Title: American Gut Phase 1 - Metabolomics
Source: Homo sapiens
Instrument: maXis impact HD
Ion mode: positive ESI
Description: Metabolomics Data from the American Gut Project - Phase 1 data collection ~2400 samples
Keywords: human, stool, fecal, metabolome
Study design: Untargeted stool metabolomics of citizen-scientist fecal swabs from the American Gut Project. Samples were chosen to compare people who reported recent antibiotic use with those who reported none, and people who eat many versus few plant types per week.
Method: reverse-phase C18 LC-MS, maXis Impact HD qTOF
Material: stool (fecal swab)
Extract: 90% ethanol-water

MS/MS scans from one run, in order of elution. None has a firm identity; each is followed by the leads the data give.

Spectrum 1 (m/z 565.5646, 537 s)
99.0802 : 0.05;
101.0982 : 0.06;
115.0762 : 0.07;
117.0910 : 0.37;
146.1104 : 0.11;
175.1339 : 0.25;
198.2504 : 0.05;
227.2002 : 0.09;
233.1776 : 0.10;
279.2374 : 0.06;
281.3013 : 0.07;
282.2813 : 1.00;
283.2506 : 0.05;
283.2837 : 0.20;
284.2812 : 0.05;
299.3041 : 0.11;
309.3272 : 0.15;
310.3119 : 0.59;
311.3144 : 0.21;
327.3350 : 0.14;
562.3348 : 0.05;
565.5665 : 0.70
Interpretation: Ion formula C36H73N2O2+; adduct and structure open. This scan alone may not settle the call.

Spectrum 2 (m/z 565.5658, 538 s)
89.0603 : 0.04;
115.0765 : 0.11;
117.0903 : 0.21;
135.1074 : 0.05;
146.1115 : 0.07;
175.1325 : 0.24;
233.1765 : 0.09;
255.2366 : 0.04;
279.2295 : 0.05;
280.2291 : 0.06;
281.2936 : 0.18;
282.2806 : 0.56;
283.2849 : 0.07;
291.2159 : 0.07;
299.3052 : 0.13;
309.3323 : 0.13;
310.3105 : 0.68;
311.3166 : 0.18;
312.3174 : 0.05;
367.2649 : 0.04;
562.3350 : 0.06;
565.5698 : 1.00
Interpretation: [M+H]+ of C36H72N2O2; probably N-[2-(hexadecanoylamino)ethyl]octadecanamide, CCCCCCCCCCCCCCCCCC(=O)NCCNC(=O)CCCCCCCCCCCCCCC or a near isomer.

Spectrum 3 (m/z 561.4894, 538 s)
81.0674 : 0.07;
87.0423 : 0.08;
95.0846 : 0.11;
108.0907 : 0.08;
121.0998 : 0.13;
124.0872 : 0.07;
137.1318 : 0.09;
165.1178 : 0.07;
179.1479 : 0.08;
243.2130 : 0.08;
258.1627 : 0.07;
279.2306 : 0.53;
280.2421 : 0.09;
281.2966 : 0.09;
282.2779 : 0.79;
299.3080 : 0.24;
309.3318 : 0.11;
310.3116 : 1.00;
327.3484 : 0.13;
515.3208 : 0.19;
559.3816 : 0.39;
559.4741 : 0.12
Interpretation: Best ion formula, uncertain: C36H65O4+. This scan alone may not settle the call. Much of the strong signal is not assigned to this ion.

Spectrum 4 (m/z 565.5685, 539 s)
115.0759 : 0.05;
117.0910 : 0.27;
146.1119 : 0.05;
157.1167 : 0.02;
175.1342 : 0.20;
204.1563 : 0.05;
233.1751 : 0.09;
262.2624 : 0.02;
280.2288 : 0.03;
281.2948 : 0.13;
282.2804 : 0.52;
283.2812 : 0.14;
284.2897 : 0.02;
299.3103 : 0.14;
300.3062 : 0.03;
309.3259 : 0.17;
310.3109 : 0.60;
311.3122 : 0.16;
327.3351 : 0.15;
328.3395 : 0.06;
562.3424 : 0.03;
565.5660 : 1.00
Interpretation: [M+H]+ of C36H72N2O2; probably N-[2-(hexadecanoylamino)ethyl]octadecanamide, CCCCCCCCCCCCCCCCCC(=O)NCCNC(=O)CCCCCCCCCCCCCCC or a near isomer.
Annotated peaks: 115.0759 C6H11O2+ | 117.0910 C6H13O2+ | 175.1342 C12H17N+• | 281.2948 C18H37N2+ | 282.2804 C18H36NO+ | 309.3259 C20H41N2+ | 310.3109 C20H40NO+ | 327.3351 C20H43N2O+ | 565.5660 C36H73N2O2+ precursor
Possible structures for C36H72N2O2 [M+H]+ (probability): N-[2-(hexadecanoylamino)ethyl]octadecanamide, CCCCCCCCCCCCCCCCCC(=O)NCCNC(=O)CCCCCCCCCCCCCCC 0.77 | not listed 0.23

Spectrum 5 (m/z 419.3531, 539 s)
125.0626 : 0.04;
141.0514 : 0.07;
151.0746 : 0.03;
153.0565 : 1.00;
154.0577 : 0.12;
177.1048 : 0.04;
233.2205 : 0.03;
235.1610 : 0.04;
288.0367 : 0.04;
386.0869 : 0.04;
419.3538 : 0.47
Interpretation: Ion formula C27H47O3+; adduct and structure open. This scan alone may not settle the call. Much of the strong signal is not assigned to this ion.

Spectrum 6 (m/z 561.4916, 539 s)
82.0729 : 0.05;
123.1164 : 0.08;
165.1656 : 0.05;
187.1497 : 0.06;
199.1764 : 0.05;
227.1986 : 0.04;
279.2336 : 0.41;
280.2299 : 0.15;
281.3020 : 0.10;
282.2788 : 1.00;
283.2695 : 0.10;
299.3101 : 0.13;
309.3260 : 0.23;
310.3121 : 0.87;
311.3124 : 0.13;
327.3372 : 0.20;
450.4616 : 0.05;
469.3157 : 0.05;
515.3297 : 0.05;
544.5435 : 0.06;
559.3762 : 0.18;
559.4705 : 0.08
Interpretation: Best ion formula, uncertain: C36H65O4+. This scan alone may not settle the call. Much of the strong signal is not assigned to this ion.

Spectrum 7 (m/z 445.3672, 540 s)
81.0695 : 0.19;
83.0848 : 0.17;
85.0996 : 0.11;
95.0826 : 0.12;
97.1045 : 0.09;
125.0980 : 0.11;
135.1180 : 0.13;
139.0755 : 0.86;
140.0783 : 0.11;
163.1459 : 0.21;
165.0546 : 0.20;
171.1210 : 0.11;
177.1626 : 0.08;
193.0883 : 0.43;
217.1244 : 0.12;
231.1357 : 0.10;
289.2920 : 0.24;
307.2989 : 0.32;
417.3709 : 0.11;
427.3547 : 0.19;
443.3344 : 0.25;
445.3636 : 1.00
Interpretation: Losses from the precursor: H2O to 427.3547, CO to 417.3709. Fragments with one fitting formula: 83.0848 C6H11+, 81.0695 C6H9+. No formula scored well. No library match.

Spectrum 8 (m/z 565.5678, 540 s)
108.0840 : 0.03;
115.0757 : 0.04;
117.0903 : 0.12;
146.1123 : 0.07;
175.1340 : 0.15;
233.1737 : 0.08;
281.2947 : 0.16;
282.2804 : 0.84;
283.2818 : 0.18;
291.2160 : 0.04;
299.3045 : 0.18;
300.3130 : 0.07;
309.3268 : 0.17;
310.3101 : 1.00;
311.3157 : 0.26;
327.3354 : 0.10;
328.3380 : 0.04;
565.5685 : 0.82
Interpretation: [M+H]+ of C36H72N2O2; probably N-[2-(hexadecanoylamino)ethyl]octadecanamide, CCCCCCCCCCCCCCCCCC(=O)NCCNC(=O)CCCCCCCCCCCCCCC or a near isomer.
Annotated peaks: 115.0757 C6H11O2+ | 117.0903 C6H13O2+ | 281.2947 C18H37N2+ | 282.2804 C18H36NO+ | 299.3045 C18H39N2O+ | 309.3268 C20H41N2+ | 310.3101 C20H40NO+ | 327.3354 C20H43N2O+ | 565.5685 C36H73N2O2+ precursor
Possible structures for C36H72N2O2 [M+H]+ (probability): N-[2-(hexadecanoylamino)ethyl]octadecanamide, CCCCCCCCCCCCCCCCCC(=O)NCCNC(=O)CCCCCCCCCCCCCCC 0.71 | not listed 0.29

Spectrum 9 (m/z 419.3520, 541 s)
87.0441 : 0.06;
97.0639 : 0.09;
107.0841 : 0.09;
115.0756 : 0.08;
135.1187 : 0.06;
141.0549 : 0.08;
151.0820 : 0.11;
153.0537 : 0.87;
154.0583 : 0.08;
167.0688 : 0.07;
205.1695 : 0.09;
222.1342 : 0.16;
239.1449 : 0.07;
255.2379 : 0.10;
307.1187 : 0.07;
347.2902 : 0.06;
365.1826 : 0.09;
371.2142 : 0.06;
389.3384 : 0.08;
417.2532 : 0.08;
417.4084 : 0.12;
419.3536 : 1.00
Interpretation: Best ion formula, uncertain: C27H47O3+.
Annotated peaks: 87.0441 C4H7O2+ | 97.0639 C6H9O+ | 115.0756 C6H11O2+ | 141.0549 C7H9O3+ | 153.0537 C8H9O3+ | 419.3536 C27H47O3+ precursor
Possible structures for C27H46O3 [M+H]+ (probability): methyl 4-nonadecoxybenzoate, CCCCCCCCCCCCCCCCCCCOc1ccc(C(=O)OC)cc1 0.08 | COc1c(O)cc(O)cc1CCC(C)CCCC(C)CCCC(C)CCC=C(C)C 0.04 | COc1c(O)cc(O)cc1C=CC(C)CCCC(C)CCCC(C)CCCC(C)C 0.03 | not listed 0.85

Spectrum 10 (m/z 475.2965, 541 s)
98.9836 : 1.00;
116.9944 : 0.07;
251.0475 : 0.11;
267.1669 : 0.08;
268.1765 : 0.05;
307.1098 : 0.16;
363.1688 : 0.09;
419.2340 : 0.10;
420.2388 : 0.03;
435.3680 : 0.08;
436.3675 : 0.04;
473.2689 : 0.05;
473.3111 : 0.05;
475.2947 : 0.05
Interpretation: Best ion formula, uncertain: C28H44O4P+. This scan alone may not settle the call.
Annotated peaks: 98.9836 H4O4P+ | 307.1098 C16H20O4P+ (loss of C12H24) | 419.2340 C24H36O4P+ (loss of C4H8) | 475.2947 C28H44O4P+ precursor

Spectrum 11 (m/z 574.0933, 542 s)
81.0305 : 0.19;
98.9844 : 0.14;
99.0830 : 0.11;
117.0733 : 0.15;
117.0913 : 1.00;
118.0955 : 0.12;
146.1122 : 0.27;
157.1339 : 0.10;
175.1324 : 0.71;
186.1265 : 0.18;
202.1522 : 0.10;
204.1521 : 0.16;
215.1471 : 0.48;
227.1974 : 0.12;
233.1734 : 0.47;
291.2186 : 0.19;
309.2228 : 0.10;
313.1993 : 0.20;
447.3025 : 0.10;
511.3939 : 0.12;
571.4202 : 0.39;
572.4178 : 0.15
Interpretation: Fragments with one fitting formula: 157.1339 C8H17N2O+, 117.0913 C6H13O2+. No formula scored well. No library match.

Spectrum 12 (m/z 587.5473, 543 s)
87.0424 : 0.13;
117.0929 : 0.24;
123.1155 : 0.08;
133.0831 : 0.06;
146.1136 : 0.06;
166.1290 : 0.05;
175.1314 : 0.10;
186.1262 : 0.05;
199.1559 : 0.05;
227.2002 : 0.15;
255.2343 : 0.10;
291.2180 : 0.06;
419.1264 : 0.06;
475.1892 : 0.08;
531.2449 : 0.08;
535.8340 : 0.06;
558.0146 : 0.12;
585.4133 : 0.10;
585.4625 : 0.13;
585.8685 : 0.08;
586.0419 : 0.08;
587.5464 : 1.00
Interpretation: Best ion formula, uncertain: C36H72N2NaO2+. Another ion of the same compound would help confirm this.

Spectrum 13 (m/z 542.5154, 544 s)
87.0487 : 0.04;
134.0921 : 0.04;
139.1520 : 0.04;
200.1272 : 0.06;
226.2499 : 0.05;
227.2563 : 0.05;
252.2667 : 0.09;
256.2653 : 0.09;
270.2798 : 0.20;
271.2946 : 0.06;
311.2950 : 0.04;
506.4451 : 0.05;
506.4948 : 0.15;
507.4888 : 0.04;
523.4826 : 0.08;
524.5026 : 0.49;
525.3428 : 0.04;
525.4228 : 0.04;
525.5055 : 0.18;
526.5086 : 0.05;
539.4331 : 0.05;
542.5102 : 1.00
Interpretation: Likely formula C33H67NO4 ([M+H]+, ion C33H68NO4+).
Annotated peaks: 200.1272 C10H18NO3+ | 252.2667 C17H34N+ | 270.2798 C17H36NO+ | 311.2950 C20H39O2+ | 506.4948 C33H64NO2+ (loss of 2 H2O) | 524.5026 C33H66NO3+ (loss of H2O) | 542.5102 C33H68NO4+ precursor

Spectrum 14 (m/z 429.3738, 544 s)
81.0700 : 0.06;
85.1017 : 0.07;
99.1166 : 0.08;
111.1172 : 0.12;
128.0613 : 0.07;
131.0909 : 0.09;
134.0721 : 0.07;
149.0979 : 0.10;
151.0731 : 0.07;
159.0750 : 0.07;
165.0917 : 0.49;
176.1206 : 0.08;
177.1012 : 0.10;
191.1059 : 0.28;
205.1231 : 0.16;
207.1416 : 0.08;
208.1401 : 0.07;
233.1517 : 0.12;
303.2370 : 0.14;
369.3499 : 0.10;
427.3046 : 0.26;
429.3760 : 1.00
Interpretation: Fragments with one fitting formula: 165.0917 C10H13O2+, 111.1172 C8H15+, 99.1166 C7H15+, 85.1017 C6H13+, 81.0700 C6H9+. No formula scored well. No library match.

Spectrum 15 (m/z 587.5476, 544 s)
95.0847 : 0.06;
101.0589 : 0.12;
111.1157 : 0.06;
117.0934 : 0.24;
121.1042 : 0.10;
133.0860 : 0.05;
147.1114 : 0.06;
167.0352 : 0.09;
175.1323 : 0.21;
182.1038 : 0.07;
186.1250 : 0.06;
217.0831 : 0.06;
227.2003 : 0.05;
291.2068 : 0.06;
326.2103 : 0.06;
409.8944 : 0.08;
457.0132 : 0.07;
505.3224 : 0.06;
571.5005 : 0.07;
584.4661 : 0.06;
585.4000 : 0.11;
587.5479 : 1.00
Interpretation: Best ion formula, uncertain: C36H72N2NaO2+. Another ion of the same compound would help confirm this.

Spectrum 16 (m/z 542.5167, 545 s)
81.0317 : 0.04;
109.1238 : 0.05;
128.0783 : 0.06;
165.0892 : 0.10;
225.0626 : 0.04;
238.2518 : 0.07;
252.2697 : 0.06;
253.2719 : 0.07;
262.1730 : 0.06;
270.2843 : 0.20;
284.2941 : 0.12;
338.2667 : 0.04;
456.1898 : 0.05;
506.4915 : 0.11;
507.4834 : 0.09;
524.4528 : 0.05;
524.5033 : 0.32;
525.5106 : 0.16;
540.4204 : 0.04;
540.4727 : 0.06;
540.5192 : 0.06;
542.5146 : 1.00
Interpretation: Best ion formula, uncertain: C33H68NO4+.

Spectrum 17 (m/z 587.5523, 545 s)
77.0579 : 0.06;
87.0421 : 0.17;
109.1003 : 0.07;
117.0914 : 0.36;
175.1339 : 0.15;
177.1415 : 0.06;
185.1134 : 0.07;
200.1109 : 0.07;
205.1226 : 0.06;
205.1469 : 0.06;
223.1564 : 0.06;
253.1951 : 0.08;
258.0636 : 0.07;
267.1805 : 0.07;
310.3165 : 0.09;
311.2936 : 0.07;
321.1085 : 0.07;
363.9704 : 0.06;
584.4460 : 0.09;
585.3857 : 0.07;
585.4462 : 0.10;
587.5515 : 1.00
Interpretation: Best ion formula, uncertain: C36H72N2NaO2+. Another ion of the same compound would help confirm this.

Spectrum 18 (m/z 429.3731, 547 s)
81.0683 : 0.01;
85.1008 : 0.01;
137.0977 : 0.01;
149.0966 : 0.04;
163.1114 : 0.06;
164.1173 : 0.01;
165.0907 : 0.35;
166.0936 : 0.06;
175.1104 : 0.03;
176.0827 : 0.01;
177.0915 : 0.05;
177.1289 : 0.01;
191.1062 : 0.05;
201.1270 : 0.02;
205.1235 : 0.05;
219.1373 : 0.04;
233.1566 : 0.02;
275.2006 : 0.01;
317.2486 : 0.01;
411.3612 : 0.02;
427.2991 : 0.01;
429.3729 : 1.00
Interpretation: Likely formula C29H48O2 ([M+H]+, ion C29H49O2+). Likely class: Prenol lipids.
Annotated peaks: 149.0966 C10H13O+ | 163.1114 C11H15O+ | 165.0907 C10H13O2+ | 177.0915 C11H13O2+ | 191.1062 C12H15O2+ | 201.1270 C14H17O+ | 219.1373 C14H19O2+ | 317.2486 C21H33O2+ (loss of C8H16) | 411.3612 C29H47O+ (loss of H2O) | 429.3729 C29H49O2+ precursor
Possible structures for C29H48O2 [M+H]+ (probability): C=C(C)CCCC(C)CCCC(C)CCCC1(C)CCc2c(C)c(O)c(C)c(C)c2O1 0.30 | C=C(C)C(CCC(C)CCCC(C)C)CCC1(C)CCc2c(C)c(O)c(C)c(C)c2O1 0.03 | not listed 0.67

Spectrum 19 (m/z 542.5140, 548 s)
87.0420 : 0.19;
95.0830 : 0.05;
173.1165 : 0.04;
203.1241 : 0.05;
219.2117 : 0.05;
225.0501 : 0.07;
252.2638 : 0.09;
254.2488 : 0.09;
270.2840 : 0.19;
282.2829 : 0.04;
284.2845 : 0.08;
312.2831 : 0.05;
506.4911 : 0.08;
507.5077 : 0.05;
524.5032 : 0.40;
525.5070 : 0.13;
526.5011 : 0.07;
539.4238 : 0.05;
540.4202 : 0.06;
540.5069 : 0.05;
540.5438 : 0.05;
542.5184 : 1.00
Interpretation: Losses from the precursor: H2O to 524.5032, 2 H2O to 506.4911. No formula scored well. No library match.

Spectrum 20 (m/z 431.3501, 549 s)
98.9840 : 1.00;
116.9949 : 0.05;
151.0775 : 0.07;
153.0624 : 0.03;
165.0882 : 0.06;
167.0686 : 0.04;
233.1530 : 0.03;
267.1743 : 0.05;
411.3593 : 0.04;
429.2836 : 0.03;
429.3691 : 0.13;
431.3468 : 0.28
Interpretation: Best ion formula, uncertain: C28H47O3+. This scan alone may not settle the call. Much of the strong signal is not assigned to this ion.

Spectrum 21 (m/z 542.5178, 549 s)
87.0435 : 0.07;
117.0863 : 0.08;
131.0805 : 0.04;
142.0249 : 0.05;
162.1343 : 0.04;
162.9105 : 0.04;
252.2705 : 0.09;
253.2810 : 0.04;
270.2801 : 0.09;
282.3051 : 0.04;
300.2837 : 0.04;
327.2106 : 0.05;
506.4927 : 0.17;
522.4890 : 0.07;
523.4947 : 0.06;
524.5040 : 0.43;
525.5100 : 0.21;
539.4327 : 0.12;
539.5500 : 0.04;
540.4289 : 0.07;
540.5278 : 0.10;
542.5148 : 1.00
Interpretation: Likely formula C33H67NO4 ([M+H]+, ion C33H68NO4+). This scan alone may not settle the call.
Annotated peaks: 87.0435 C4H7O2+ | 270.2801 C17H36NO+ | 506.4927 C33H64NO2+ (loss of 2 H2O) | 524.5040 C33H66NO3+ (loss of H2O) | 542.5148 C33H68NO4+ precursor

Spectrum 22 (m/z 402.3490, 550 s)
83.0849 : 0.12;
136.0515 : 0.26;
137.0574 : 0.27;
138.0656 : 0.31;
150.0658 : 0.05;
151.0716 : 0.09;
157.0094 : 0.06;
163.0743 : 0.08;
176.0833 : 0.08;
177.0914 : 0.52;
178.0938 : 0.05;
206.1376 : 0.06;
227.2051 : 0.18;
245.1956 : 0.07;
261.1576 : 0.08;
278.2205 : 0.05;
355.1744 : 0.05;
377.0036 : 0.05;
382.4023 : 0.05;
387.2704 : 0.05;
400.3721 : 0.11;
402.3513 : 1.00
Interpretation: Fragments with one fitting formula: 138.0656 C6H8N3O+, 83.0849 C6H11+. No formula scored well. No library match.
